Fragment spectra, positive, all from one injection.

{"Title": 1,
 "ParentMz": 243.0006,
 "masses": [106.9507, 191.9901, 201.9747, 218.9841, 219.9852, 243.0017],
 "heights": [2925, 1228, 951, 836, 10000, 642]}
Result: Likely inorganic or metal-containing ion. Elutes at 37 s.

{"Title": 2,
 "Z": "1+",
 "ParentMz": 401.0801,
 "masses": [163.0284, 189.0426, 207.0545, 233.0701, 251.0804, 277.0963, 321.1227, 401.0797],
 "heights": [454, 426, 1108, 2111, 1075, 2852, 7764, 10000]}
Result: Neutral losses: SO3 to 321.1227. Ranked ion formulas (unconfirmed): C15H23NaO7PS+ (score 0.14, explains 89%). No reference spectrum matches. Elutes at 42 s.

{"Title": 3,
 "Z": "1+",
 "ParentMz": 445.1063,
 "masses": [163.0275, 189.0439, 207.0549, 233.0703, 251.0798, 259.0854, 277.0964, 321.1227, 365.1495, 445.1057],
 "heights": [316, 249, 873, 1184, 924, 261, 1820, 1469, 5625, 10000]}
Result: Neutral losses: SO3 to 365.1495. No formula scored well. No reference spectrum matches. Elutes at 44 s.

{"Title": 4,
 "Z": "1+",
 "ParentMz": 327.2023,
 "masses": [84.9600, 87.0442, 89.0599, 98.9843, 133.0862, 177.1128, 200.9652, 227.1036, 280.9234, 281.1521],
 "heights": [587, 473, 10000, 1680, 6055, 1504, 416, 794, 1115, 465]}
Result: Likely heptaethylene glycol, OCCOCCOCCOCCOCCOCCOCCO or a close isomer (C14H30O8, [M+H]+). Elutes at 44 s.
Peak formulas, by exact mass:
  177.1128 = C8H17O4+
  89.0599 = C4H9O2+
  87.0442 = C4H7O2+
Chance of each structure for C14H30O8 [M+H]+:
  41% heptaethylene glycol, OCCOCCOCCOCCOCCOCCOCCO
  59% none of these

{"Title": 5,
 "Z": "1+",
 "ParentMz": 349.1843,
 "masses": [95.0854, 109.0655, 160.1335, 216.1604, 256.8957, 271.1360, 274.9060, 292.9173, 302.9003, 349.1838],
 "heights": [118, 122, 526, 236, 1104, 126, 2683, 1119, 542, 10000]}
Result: Composition C14H30NaO8+; not identified further. Another ion of the same compound would help confirm this. Elutes at 46 s.

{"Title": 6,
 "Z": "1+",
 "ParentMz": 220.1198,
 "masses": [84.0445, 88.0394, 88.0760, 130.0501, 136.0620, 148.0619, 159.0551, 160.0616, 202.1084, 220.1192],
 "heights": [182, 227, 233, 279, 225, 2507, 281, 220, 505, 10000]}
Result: Tentatively Zeatin, CC(=CCNc1nc[nH]c2ncnc1-2)CO or a related isomer (C10H13N5O, [M+H]+). Elutes at 54 s.
Peak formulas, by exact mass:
  220.1192 = C10H14N5O+ (precursor)
  202.1084 = C10H12N5+ (H2O lost)
  160.0616 = C7H6N5+ (C3H8O lost)
  159.0551 = C9H7N2O+ (CH7N3 lost)
  148.0619 = C6H6N5+ (C4H8O lost)
  136.0620 = C5H6N5+ (C5H8O lost)
  88.0760 = C4H10NO+
  84.0445 = C4H6NO+
Chance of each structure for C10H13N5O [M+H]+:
  25% Zeatin, CC(=CCNc1nc[nH]c2ncnc1-2)CO
  75% none of these

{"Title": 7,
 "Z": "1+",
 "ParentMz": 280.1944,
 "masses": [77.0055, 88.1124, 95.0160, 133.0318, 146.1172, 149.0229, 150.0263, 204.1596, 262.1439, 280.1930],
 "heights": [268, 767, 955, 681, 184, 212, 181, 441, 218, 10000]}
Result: Tentative composition C13H30NO3S+. The call may need more than this one scan. Elutes at 105 s.
Peak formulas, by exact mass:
  280.1930 = C13H30NO3S+ (precursor)
  204.1596 = C10H22NO3+ (C3H8S lost)
  133.0318 = C5H9O2S+
  95.0160 = C2H7O2S+
  77.0055 = C2H5OS+

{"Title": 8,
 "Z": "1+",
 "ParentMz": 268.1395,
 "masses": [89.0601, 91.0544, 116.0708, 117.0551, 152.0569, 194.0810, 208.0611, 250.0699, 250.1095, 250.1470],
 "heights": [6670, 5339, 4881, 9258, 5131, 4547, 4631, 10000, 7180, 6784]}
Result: Tentative composition C10H22NO7+. The call may need more than this one scan. Elutes at 108 s.

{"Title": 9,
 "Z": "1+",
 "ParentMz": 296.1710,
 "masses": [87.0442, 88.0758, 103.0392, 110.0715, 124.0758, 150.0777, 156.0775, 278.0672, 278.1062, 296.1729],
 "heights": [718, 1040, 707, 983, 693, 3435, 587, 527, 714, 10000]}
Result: By mass alone: 156.0775 C6H10N3O2+, 150.0777 C6H8N5+, 110.0715 C5H8N3+, 103.0392 C4H7O3+, 88.0758 C4H10NO+, 87.0442 C4H7O2+. Possible markers: 110.0715 (histidine immonium). No formula scored well. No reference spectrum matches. Elutes at 127 s.

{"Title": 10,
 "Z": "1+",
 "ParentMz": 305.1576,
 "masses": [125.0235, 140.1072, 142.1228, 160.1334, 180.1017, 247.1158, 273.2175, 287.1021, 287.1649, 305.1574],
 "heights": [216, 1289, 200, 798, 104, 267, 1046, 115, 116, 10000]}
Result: Composition C12H26NaO7+; not identified further. Another ion of the same compound would help confirm this. Elutes at 130 s.

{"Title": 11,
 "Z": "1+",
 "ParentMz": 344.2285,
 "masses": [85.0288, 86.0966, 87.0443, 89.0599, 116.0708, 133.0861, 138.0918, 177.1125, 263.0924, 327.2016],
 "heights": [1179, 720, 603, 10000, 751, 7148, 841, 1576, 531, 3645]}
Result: [M+NH4]+ of C14H30O8; best candidate, uncertain: heptaethylene glycol, OCCOCCOCCOCCOCCOCCOCCO. Class: Organooxygen compounds. Elutes at 135 s.
Peak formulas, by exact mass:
  327.2016 = C14H31O8+ (NH3 lost)
  177.1125 = C8H17O4+
  89.0599 = C4H9O2+
  87.0443 = C4H7O2+
  85.0288 = C4H5O2+
Chance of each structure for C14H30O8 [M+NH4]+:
  53% heptaethylene glycol, OCCOCCOCCOCCOCCOCCOCCO
  47% none of these

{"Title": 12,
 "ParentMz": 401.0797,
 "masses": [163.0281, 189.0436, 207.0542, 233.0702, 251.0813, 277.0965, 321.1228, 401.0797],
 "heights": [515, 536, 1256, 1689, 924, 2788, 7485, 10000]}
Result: Neutral losses: SO3 to 321.1228. No formula scored well. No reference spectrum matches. Elutes at 138 s.

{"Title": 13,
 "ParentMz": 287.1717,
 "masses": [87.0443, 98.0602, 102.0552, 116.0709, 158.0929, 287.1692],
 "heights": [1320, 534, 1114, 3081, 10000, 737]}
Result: Tentative composition C12H23N4O4+. Class: Carboxylic acids and derivatives. A better scan would help confirm this. Elutes at 143 s.
Peak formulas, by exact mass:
  287.1692 = C12H23N4O4+ (precursor)
  158.0929 = C6H12N3O2+
  116.0709 = C5H10NO2+
  102.0552 = C4H8NO2+
  98.0602 = C5H8NO+
  87.0443 = C4H7O2+

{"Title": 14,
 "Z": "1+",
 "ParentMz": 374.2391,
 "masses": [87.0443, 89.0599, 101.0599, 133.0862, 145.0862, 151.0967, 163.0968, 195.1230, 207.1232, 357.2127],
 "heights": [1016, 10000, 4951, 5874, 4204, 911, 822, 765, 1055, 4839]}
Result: Tentatively 1,3-bis[2-[2-(2-hydroxyethoxy)ethoxy]ethoxy]propan-2-ol, OCCOCCOCCOCC(O)COCCOCCOCCO or a related isomer (C15H32O9, [M+NH4]+). Class: Glycerolipids. Elutes at 178 s.
Peak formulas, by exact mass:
  357.2127 = C15H33O9+ (NH3 lost)
  195.1230 = C8H19O5+
  163.0968 = C7H15O4+
  151.0967 = C6H15O4+
  145.0862 = C7H13O3+
  101.0599 = C5H9O2+
  89.0599 = C4H9O2+
  87.0443 = C4H7O2+
Chance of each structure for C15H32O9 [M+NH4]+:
  32% 1,3-bis[2-[2-(2-hydroxyethoxy)ethoxy]ethoxy]propan-2-ol, OCCOCCOCCOCC(O)COCCOCCOCCO
  7% OCCOCCOCC(COCCOCCO)OCCOCCO
  4% OCCOCCOCCOCCOCCOCCOCC(O)CO
  57% none of these

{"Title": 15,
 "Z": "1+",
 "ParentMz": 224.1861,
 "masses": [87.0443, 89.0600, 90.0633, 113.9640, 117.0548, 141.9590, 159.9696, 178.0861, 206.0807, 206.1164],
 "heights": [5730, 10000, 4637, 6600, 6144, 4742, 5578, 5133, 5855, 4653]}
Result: Tentative composition C10H26NO4+. Elutes at 180 s.

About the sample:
Source given for the study: environmental samples
MS platform: Q Exactive
Preparation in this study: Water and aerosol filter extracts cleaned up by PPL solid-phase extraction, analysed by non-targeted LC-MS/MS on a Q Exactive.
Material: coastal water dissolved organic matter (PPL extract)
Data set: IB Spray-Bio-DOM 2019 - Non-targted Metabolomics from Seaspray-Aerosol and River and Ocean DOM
